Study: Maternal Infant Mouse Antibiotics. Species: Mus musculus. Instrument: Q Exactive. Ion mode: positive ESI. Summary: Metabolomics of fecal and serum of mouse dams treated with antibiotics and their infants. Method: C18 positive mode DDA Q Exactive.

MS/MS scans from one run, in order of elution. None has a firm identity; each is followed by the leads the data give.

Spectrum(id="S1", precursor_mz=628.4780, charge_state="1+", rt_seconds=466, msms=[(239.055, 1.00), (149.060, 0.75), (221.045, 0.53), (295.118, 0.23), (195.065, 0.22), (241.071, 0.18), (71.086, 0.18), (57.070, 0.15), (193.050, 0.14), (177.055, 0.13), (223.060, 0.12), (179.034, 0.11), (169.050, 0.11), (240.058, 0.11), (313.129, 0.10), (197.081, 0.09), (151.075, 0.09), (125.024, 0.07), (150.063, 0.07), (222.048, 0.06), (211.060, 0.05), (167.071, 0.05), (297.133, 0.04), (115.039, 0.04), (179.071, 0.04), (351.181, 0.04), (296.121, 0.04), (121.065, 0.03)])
Tentative composition C35H66NO8+. (p = 0.64).
Assigned peaks: 57.070: C4H9+; 71.086: C5H11+; 115.039: C5H7O3+; 125.024: C6H5O3+; 149.060: C9H9O2+; 151.075: C9H11O2+; 167.071: C9H11O3+; 169.050: C8H9O4+; 177.055: C10H9O3+; 179.034: C9H7O4+; 193.050: C10H9O4+; 195.065: C10H11O4+; 197.081: C10H13O4+; 211.060: C10H11O5+; 221.045: C11H9O5+; 223.060: C11H11O5+; 239.055: C11H11O6+; 241.071: C11H13O6+; 295.118: C15H19O6+; 297.133: C15H21O6+; 313.129: C15H21O7+

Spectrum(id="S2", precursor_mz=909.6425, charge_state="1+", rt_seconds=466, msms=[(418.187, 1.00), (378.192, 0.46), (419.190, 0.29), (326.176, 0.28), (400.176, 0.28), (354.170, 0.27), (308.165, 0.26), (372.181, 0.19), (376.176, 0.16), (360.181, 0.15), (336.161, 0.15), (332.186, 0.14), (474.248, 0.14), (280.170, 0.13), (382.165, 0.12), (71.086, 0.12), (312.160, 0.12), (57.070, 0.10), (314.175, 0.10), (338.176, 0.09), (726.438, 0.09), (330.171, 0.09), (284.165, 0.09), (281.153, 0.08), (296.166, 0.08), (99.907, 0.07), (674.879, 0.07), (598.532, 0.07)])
By mass alone: 71.086 C5H11+. Formula: undetermined. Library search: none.

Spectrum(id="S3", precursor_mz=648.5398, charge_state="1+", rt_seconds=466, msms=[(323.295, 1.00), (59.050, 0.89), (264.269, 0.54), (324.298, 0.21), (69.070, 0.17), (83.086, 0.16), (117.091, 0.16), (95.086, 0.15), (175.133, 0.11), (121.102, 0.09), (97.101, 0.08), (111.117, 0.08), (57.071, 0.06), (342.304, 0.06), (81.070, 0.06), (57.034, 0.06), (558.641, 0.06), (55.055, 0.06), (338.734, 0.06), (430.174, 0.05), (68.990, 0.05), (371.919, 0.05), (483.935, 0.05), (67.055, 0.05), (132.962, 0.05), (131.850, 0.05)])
Tentative formulas, best first: C40H74NO3S+ 0.64. Top candidate: [M+H]+ of C40H73NO3S. Under C40H74NO3S+: peaks explained: 323.295 C21H39O2+, 264.269 C18H34N+, 175.133 C9H19O3+, 121.102 C9H13+, 117.091 C6H13O2+, 111.117 C8H15+, 97.101 C7H13+, 95.086 C7H11+, 83.086 C6H11+, 81.070 C6H9+, 69.070 C5H9+, 67.055 C5H7+, 59.050 C3H7O+, 57.071 C4H9+, 57.034 C3H5O+, 55.055 C4H7+. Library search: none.

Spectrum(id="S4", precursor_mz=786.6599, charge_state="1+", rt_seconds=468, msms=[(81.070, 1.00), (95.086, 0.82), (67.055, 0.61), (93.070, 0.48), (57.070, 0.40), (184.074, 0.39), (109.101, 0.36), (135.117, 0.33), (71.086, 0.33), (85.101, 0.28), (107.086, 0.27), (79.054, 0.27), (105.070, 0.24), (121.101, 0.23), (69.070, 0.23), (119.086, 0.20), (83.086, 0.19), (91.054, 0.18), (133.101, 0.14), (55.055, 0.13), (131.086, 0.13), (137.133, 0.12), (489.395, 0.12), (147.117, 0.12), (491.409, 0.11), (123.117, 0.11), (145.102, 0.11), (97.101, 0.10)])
By mass alone: 147.117 C11H15+, 145.102 C11H13+, 137.133 C10H17+, 135.117 C10H15+, 133.101 C10H13+, 131.086 C10H11+, 123.117 C9H15+, 121.101 C9H13+, 119.086 C9H11+, 109.101 C8H13+, 107.086 C8H11+, 105.070 C8H9+, 97.101 C7H13+, 95.086 C7H11+, 93.070 C7H9+, 91.054 C7H7+, 85.101 C6H13+, 83.086 C6H11+, 81.070 C6H9+, 79.054 C6H7+, 71.086 C5H11+, 69.070 C5H9+, 67.055 C5H7+, 57.070 C4H9+, 55.055 C4H7+. Formula: undetermined. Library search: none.

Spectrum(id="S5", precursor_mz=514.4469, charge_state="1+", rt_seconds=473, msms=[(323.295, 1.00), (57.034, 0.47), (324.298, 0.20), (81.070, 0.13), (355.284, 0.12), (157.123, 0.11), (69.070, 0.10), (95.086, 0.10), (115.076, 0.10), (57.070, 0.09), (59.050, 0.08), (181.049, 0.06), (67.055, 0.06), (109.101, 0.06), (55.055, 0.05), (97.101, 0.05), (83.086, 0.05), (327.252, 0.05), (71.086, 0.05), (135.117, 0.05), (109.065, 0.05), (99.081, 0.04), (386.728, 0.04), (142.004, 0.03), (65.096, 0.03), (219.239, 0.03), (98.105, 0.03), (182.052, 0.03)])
Tentative formulas, best first: C30H60NO5+ 0.90. Under C30H60NO5+: peaks explained: 355.284 C21H39O4+, 323.295 C21H39O2+, 157.123 C9H17O2+, 135.117 C10H15+, 115.076 C6H11O2+, 109.101 C8H13+, 109.065 C7H9O+, 97.101 C7H13+, 95.086 C7H11+, 83.086 C6H11+, 81.070 C6H9+, 71.086 C5H11+, 69.070 C5H9+, 67.055 C5H7+, 59.050 C3H7O+, 57.070 C4H9+, 57.034 C3H5O+, 55.055 C4H7+. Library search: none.

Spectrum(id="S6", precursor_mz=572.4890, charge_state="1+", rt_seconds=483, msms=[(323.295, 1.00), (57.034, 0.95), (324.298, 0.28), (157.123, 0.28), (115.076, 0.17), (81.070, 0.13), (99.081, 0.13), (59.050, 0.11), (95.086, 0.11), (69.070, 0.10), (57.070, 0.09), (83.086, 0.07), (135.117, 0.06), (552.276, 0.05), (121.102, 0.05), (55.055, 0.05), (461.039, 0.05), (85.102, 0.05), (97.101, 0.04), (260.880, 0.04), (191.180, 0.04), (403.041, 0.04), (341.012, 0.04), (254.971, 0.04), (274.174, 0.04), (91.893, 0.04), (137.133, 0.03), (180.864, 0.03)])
Tentative composition C33H66NO6+. (p = 0.70).
Assigned peaks: 55.055: C4H7+; 57.034: C3H5O+; 57.070: C4H9+; 59.050: C3H7O+; 69.070: C5H9+; 81.070: C6H9+; 83.086: C6H11+; 85.102: C6H13+; 95.086: C7H11+; 97.101: C7H13+; 99.081: C6H11O+; 115.076: C6H11O2+; 121.102: C9H13+; 135.117: C10H15+; 157.123: C9H17O2+; 191.180: C14H23+; 323.295: C21H39O2+

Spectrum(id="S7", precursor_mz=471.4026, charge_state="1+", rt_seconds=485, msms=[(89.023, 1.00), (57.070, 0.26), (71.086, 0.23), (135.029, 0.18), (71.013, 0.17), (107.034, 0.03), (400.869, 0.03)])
By mass alone: 89.023 C3H5O3+, 71.086 C5H11+, 71.013 C3H3O2+, 57.070 C4H9+. Formula: undetermined. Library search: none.

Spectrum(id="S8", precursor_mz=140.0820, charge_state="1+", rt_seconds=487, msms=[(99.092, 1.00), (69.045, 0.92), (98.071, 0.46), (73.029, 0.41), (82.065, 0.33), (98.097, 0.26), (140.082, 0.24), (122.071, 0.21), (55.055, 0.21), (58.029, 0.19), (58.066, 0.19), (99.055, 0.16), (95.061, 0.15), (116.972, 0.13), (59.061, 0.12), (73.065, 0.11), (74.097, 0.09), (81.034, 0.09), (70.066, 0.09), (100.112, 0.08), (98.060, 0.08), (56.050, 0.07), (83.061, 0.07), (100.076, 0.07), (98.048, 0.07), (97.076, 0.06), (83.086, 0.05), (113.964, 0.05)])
C6H10N3O+; most likely C6H9N3O as [M+H]+. No structure assigned. (p = 0.74).
Assigned peaks: 55.055: C4H7+ (loss of C2H3N3O); 56.050: C3H6N+ (loss of C3H4N2O); 58.029: C2H4NO+ (loss of C4H6N2); 58.066: C3H8N+ (loss of C3H2N2O); 59.061: C2H7N2+ (loss of C4H3NO); 69.045: C3H5N2+ (loss of C3H5NO); 70.066: C4H8N+ (loss of C2H2N2O); 73.065: C4H9O+ (loss of C2HN3); 81.034: C5H5O+ (loss of CH5N3); 82.065: C5H8N+ (loss of CH2N2O); 83.061: C4H7N2+ (loss of C2H3NO); 95.061: C5H7N2+ (loss of CH3NO); 97.076: C5H9N2+ (loss of HNCO); 98.060: C5H8NO+ (loss of CH2N2); 98.071: C4H8N3+ (loss of C2H2O); 99.055: C4H7N2O+ (loss of C2H3N); 100.076: C5H10NO+ (loss of CN2); 122.071: C6H8N3+ (loss of H2O); 140.082: C6H10N3O+ (precursor)

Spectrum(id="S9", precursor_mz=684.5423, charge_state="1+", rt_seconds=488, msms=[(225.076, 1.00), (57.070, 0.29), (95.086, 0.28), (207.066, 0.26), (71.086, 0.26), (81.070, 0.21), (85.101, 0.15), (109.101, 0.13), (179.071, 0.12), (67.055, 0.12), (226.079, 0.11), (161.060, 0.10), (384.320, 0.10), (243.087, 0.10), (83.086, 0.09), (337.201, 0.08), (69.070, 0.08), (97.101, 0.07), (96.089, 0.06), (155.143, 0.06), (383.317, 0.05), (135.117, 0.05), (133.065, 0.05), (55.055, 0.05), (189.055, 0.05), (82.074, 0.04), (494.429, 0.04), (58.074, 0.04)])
C39H74NO8+; most likely C39H70O8 as [M+NH4]+. No structure assigned. (p = 0.88).
Assigned peaks: 55.055: C4H7+; 57.070: C4H9+; 67.055: C5H7+; 69.070: C5H9+; 71.086: C5H11+; 81.070: C6H9+; 83.086: C6H11+; 85.101: C6H13+; 95.086: C7H11+; 97.101: C7H13+; 109.101: C8H13+; 133.065: C9H9O+; 135.117: C10H15+; 155.143: C10H19O+; 161.060: C10H9O2+; 179.071: C10H11O3+; 189.055: C11H9O3+; 207.066: C11H11O4+; 225.076: C11H13O5+; 243.087: C11H15O6+; 337.201: C19H29O5+; 383.317: C23H43O4+

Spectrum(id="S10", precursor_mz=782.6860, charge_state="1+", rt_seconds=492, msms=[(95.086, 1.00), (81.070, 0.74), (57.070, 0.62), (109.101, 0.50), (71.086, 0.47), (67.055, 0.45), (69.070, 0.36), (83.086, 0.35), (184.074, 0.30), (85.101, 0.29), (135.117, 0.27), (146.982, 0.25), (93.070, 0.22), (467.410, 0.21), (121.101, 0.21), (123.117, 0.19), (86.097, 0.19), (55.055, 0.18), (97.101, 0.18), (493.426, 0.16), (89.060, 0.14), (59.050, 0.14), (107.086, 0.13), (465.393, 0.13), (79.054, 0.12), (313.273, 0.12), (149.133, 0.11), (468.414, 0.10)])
By mass alone: 149.133 C11H17+, 135.117 C10H15+, 123.117 C9H15+, 121.101 C9H13+, 109.101 C8H13+, 107.086 C8H11+, 97.101 C7H13+, 95.086 C7H11+, 93.070 C7H9+, 89.060 C4H9O2+, 86.097 C5H12N+, 85.101 C6H13+, 83.086 C6H11+, 81.070 C6H9+, 79.054 C6H7+, 71.086 C5H11+, 69.070 C5H9+, 67.055 C5H7+, 59.050 C3H7O+. Formula: undetermined. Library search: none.

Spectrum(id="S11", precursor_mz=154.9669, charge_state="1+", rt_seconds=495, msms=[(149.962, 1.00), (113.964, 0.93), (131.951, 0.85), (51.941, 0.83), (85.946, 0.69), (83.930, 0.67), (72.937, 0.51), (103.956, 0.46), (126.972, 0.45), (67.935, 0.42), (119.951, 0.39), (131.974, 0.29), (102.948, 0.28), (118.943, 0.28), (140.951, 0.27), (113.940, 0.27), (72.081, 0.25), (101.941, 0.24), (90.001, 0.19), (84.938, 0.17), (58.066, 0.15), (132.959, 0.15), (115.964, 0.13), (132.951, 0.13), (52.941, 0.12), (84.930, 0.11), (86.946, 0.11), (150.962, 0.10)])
Reads as inorganic or metal-containing ion. (p = 0.80)

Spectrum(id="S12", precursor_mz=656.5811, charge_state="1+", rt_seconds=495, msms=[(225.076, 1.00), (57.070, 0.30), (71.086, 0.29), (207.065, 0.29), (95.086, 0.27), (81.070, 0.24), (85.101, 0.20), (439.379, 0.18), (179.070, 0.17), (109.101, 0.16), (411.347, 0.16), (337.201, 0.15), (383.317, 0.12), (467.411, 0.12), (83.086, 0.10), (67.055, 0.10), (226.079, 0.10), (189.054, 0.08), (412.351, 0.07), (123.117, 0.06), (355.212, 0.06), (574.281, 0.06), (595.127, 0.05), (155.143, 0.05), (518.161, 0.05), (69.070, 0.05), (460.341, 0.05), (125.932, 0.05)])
Ion formula C39H78NO6+; adduct and structure open. (p = 1.00).
Assigned peaks: 57.070: C4H9+; 67.055: C5H7+; 69.070: C5H9+; 71.086: C5H11+; 81.070: C6H9+; 83.086: C6H11+; 85.101: C6H13+; 95.086: C7H11+; 109.101: C8H13+; 123.117: C9H15+; 155.143: C10H19O+; 179.070: C10H11O3+; 383.317: C23H43O4+; 411.347: C25H47O4+; 439.379: C27H51O4+; 467.411: C29H55O4+

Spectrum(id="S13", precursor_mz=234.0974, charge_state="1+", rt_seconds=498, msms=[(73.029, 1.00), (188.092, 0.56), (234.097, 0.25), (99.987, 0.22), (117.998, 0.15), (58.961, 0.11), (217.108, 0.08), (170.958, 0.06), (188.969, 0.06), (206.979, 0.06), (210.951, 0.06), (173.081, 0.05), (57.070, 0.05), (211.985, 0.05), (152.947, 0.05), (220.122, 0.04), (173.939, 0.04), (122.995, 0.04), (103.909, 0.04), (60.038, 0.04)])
Tentative composition C9H16NO6+. (p = 0.75).
Assigned peaks: 57.070: C4H9+; 73.029: C3H5O2+; 173.081: C8H13O4+ (loss of CH3NO2); 188.092: C8H14NO4+ (loss of CH2O2); 234.097: C9H16NO6+ (precursor)

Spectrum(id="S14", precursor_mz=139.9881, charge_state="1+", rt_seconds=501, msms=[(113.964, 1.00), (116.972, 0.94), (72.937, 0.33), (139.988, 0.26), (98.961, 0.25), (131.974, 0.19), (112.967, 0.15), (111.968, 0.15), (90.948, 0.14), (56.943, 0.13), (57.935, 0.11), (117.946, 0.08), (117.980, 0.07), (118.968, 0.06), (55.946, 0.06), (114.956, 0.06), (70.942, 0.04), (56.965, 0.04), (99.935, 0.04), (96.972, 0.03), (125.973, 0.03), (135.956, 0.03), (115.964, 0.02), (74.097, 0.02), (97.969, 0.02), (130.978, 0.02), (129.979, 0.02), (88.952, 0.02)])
Reads as inorganic or metal-containing ion. (p = 0.80)

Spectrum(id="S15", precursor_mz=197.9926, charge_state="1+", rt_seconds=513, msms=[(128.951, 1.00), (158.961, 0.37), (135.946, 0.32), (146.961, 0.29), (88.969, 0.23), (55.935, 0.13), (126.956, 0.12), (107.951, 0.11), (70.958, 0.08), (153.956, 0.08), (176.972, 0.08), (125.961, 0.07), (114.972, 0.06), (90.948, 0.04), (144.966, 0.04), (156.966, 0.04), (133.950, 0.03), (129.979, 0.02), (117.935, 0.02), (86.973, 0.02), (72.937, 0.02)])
Reads as inorganic or metal-containing ion. (p = 0.80)
